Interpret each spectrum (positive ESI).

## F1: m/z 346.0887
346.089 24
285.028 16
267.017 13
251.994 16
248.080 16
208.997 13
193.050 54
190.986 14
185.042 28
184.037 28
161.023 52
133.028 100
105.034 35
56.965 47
Likely calcium adduct ion: CaC8H22N2O10+. Estimated probability 0.64. It comes off at 485 s.

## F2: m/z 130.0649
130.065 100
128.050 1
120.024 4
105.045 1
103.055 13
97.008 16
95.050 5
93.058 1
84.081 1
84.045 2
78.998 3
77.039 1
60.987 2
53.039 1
Composition C9H8N+; not identified further. It comes off at 487 s.

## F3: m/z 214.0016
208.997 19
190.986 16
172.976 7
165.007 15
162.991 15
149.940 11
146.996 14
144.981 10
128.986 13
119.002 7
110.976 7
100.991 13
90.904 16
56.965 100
Likely calcium adduct ion: CaC6H8NO5+. Estimated probability 0.94. It comes off at 488 s.

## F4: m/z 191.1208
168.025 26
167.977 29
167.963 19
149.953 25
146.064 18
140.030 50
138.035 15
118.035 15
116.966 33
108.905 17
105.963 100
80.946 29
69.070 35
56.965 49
Tentative composition C8H19N2OS+. Another ion of the same compound would help confirm this. Much of the strong signal is not assigned to this ion. It comes off at 486 s.

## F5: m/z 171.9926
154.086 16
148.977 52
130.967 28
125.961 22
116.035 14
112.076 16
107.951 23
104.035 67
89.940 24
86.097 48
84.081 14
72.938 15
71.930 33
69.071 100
Likely inorganic or metal-containing ion. A better scan would help confirm this. Estimated probability 0.78. It comes off at 489 s.

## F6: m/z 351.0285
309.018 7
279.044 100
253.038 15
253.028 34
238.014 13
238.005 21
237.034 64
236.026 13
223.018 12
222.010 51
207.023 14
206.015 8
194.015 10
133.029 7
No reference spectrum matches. Ranked ion formulas (unconfirmed): C14H11N2O7S+ (91% of fragment height). It comes off at 490 s.

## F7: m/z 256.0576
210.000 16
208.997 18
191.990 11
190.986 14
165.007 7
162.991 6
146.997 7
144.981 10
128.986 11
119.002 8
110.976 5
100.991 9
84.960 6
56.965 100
Composition C9H15KNO5+; not identified further. Another ion of the same compound would help confirm this. Much of the strong signal is not assigned to this ion. It comes off at 487 s.

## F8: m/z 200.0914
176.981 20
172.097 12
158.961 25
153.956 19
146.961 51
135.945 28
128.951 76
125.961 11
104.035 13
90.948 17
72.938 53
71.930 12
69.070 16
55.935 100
Composition C9H14NO4+; not identified further. Another ion of the same compound would help confirm this. Much of the strong signal is not assigned to this ion. It comes off at 487 s.

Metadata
Organism or sample type: Arabidopsis thaliana
Acquired on: Q Exactive
Study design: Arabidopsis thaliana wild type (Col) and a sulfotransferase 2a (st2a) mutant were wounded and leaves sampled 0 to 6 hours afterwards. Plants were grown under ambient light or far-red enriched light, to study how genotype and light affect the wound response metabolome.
Run details: setting: far-red enriched light; extract: methanol-water (1:1); method: C18 reverse phase, positive ESI, Q Exactive; time: 1 h after wounding; treatment: wounding; material: leaves; genotype: sulfotransferase 2a mutant
Dataset: Athaliana WT mutant 0-6h positive mode
Repository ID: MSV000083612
